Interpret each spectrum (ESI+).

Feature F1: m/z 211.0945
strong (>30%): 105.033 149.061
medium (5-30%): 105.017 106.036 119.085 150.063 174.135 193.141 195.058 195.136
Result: Tentatively 2-(2-Hydroxyethoxy)ethyl benzoate, O=C(OCCOCCO)c1ccccc1 (C11H14O4, [M+H]+). A better scan would help confirm this. (p = 0.70). tR 3.3 min.
Structure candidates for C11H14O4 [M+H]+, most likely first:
  2-(2-Hydroxyethoxy)ethyl benzoate, O=C(OCCOCCO)c1ccccc1 (0.70)
  none of these (0.30)

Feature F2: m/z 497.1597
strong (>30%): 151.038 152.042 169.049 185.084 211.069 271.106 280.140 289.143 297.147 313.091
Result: Ion C23H29O12+, likely [M+H]+ of C23H28O12; structure open. A better scan would help confirm this. (p = 0.71). tR 3.3 min.
Structure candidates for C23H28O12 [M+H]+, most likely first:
  COc1cc(C(=O)OCC2OC(Oc3cc(OC)c(OC)c(OC)c3)C(O)C(O)C2O)ccc1O (0.11)
  none of these (0.89)

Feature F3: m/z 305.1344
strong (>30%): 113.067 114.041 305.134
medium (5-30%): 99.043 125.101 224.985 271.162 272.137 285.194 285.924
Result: Tentative composition C15H22NaO5+. Another ion of the same compound would help confirm this. Much of the strong signal is not assigned to this ion. tR 3.4 min.

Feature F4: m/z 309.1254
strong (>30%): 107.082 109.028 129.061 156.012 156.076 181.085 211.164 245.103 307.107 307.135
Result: Neutral losses: C6H12O6 to 129.061. Formula: undetermined. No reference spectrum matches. tR 3.4 min.

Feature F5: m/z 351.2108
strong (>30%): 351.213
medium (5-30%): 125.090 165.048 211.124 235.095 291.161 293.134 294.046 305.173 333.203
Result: Neutral losses: H2O to 333.203. Formula: undetermined. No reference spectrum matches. tR 3.4 min.

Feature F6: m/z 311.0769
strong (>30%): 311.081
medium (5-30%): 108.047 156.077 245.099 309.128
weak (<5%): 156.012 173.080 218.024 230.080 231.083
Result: [M+H]+ of C12H14N4O4S; probably Sulfadimethoxine, COc1cc(NS(=O)(=O)c2ccc(N)cc2)nc(OC)n1 or a near isomer. A better scan would help confirm this. (p = 0.78). tR 3.4 min.
Structure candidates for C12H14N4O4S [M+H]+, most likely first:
  Sulfadimethoxine, COc1cc(NS(=O)(=O)c2ccc(N)cc2)nc(OC)n1 (0.37)
  sulphamoprine, COc1cc(OC)nc(NS(=O)(=O)c2ccc(N)cc2)n1 (0.23)
  Sulfadoxine, COc1ncnc(NS(=O)(=O)c2ccc(N)cc2)c1OC (0.05)
  none of these (0.35)

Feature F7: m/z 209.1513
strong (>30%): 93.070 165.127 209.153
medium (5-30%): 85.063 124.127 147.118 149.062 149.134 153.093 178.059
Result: Composition C13H21O2+; not identified further. A better scan would help confirm this. tR 3.5 min.

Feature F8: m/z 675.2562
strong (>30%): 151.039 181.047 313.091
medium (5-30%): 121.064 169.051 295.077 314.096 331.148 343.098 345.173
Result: Ion C34H43O14+, likely [M+H]+ of C34H42O14; structure open. A better scan would help confirm this. (p = 0.77). tR 3.5 min.
Structure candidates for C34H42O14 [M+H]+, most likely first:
  COc1cc(CC(CO)C(CO)Cc2ccc(OC3OC(COC(=O)c4ccc(O)c(OC)c4)C(O)C(O)C3O)c(OC)c2)ccc1O (0.32)
  none of these (0.68)

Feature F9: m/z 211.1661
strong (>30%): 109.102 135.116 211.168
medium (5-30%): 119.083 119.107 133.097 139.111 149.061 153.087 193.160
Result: Small ions: 119.107 C6H15O2+. Formula: undetermined. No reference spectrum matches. tR 3.6 min.

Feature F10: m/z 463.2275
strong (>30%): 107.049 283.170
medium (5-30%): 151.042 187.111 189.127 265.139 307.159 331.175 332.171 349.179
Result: Tentatively OCC1OC(OC(CCCCc2ccc(O)cc2)CCc2ccc(O)cc2)C(O)C(O)C1O or a related isomer (C25H34O8, [M+H]+). A better scan would help confirm this. (p = 0.52). tR 3.6 min.
Structure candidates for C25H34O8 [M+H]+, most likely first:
  OCC1OC(OC(CCCCc2ccc(O)cc2)CCc2ccc(O)cc2)C(O)C(O)C1O (0.22)
  none of these (0.78)

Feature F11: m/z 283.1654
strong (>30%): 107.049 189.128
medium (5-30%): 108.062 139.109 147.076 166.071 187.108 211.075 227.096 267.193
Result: Tentative composition C19H23O2+. A better scan would help confirm this. (p = 0.81). tR 3.6 min.

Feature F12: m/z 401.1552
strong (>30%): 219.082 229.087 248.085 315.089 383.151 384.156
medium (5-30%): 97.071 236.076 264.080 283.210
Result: Tentative composition C22H25O7+. A better scan would help confirm this. Much of the strong signal is not assigned to this ion. tR 3.6 min.

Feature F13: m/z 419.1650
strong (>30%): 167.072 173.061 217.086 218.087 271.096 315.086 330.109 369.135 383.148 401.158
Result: Neutral losses: H2O to 401.158. Fragments: 401.158 C22H25O7+, 383.148 C22H23O6+, 315.086 C17H15O6+, 217.086 C13H13O3+, 173.061 C11H9O2+, 167.072 C9H11O3+. Tentatively syringaresinol, COc1cc(C2OCC3C(c4cc(OC)c(O)c(OC)c4)OCC23)cc(OC)c1O (C22H26O8, [M+H]+). (p = 0.58). tR 3.6 min.
Structure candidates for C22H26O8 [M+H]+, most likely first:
  syringaresinol, COc1cc(C2OCC3C(c4cc(OC)c(O)c(OC)c4)OCC23)cc(OC)c1O (0.58)
  none of these (0.42)

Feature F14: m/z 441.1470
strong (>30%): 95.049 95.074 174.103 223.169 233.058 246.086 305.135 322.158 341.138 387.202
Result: Tentative composition C22H26NaO8+. Another ion of the same compound would help confirm this. tR 3.6 min.

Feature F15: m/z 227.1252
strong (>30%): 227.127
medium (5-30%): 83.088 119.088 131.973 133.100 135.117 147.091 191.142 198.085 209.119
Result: Tentative composition C12H19O4+. A better scan would help confirm this. Much of the strong signal is not assigned to this ion. tR 3.7 min.

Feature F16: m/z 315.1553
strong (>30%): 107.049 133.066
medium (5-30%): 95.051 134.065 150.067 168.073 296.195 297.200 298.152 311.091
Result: Composition C19H23O4+; not identified further. A better scan would help confirm this. Much of the strong signal is not assigned to this ion. tR 3.7 min.

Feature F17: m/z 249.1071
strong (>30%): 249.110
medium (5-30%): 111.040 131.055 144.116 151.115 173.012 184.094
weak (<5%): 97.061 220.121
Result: Tentative composition C12H18NaO4+. Another ion of the same compound would help confirm this. tR 3.7 min.

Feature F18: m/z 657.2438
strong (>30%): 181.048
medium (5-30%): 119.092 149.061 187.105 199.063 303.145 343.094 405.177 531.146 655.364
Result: Formula: undetermined. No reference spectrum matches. tR 3.7 min.

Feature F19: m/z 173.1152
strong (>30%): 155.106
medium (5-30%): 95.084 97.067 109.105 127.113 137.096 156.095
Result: Neutral losses: 2 H2O to 137.096. Tentative composition C9H17O3+. A better scan would help confirm this. (p = 0.52). tR 3.7 min.
Structure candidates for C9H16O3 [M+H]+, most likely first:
  4-oxononanoic acid, CCCCCC(=O)CCC(=O)O (0.09)
  6-(2-hydroxybutyl)oxan-2-one, CCC(O)CC1CCCC(=O)O1 (0.03)
  none of these (0.88)

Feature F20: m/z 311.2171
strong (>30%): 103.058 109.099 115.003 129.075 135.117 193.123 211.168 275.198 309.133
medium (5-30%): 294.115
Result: Neutral losses: 2 H2O to 275.198. Formula: undetermined. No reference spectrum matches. tR 3.8 min.

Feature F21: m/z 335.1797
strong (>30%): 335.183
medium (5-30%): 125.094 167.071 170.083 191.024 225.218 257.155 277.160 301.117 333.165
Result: Tentative composition C17H28NaO5+. Another ion of the same compound would help confirm this. tR 3.8 min.

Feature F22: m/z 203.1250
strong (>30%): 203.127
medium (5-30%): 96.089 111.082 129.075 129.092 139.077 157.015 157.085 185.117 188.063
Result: Neutral losses: C2H6O to 157.085. Composition C10H19O4+; not identified further. A better scan would help confirm this. tR 3.8 min.

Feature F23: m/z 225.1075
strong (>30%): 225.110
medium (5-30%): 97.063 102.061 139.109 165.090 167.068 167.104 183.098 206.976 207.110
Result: Neutral losses: C2H2O to 183.098, C3H2O3 to 139.109. Tentative composition C10H18NaO4+. Another ion of the same compound would help confirm this. (p = 0.73). tR 3.9 min.

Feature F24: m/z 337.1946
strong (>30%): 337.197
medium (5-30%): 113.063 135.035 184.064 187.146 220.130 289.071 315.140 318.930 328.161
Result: Tentative composition C15H25N6O3+. A better scan would help confirm this. tR 4.0 min.

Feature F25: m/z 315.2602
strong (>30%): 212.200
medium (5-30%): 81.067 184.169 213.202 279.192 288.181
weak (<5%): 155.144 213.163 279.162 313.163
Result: Composition C17H35N2O3+; not identified further. A better scan would help confirm this. (p = 0.92). tR 4.0 min.
Structure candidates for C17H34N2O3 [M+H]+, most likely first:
  2-[3-(decanoylamino)propyl-dimethylazaniumyl]acetate, CCCCCCCCCC(=O)NCCC[N+](C)(C)CC(=O)[O-] (0.43)
  none of these (0.57)

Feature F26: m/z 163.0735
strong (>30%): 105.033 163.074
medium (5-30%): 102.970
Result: Ion C10H11O2+, likely [M+H]+ of C10H10O2; structure open. A better scan would help confirm this. (p = 0.89). tR 4.0 min.
Structure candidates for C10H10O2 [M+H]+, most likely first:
  Benzoylacetone, CC(=O)CC(=O)c1ccccc1 (0.35)
  1-(7-methoxycyclohepta-1,3,4,6-tetraen-1-yl)ethanone, COC1=CC=C=CC=C1C(C)=O (0.15)
  Allyl benzoate, C=CCOC(=O)c1ccccc1 (0.06)
  none of these (0.44)

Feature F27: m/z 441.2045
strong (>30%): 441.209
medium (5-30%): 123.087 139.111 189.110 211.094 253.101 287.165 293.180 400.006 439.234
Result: Tentative composition C20H34NaO9+. Another ion of the same compound would help confirm this. tR 4.0 min.

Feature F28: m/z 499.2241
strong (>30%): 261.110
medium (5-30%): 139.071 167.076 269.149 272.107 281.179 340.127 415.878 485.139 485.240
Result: Ion C26H36NaO8+, likely [2M+Na]+ of C13H18O4; structure open. Another ion of the same compound would help confirm this. (p = 0.89). tR 4.0 min.

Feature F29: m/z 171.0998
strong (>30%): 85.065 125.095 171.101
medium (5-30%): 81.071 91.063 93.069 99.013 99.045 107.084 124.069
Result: Neutral losses: CH2O2 to 125.095, CH2O2 + H2O to 107.084. Composition C9H15O3+; not identified further. A better scan would help confirm this. (p = 0.95). tR 4.1 min.

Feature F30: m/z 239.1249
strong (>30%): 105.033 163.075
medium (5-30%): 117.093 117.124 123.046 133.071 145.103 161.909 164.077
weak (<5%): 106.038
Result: Ion C13H19O4+, likely [M+H]+ of C13H18O4; structure open. A better scan would help confirm this. (p = 0.90). tR 4.1 min.
Structure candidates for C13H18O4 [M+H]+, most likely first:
  1-(2-hydroxypropoxy)propan-2-yl benzoate, CC(O)COCC(C)OC(=O)c1ccccc1 (0.29)
  3-(3-hydroxypropoxy)propyl benzoate, O=C(OCCCOCCCO)c1ccccc1 (0.10)
  2-(2-hydroxypropoxy)propyl benzoate, CC(O)COC(C)COC(=O)c1ccccc1 (0.05)
  1-(1-hydroxypropan-2-yloxy)propan-2-yl benzoate, CC(CO)OCC(C)OC(=O)c1ccccc1 (0.05)
  2-(1-hydroxypropan-2-yloxy)propyl benzoate, CC(CO)OC(C)COC(=O)c1ccccc1 (0.03)
  none of these (0.48)

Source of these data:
Species: Homo sapiens
Instrument: maXis
Method: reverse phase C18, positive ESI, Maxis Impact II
Material: skin swab, lower back
Time: Week 3
Clinical group: healthy
Project: Lululemon clothes study
Repository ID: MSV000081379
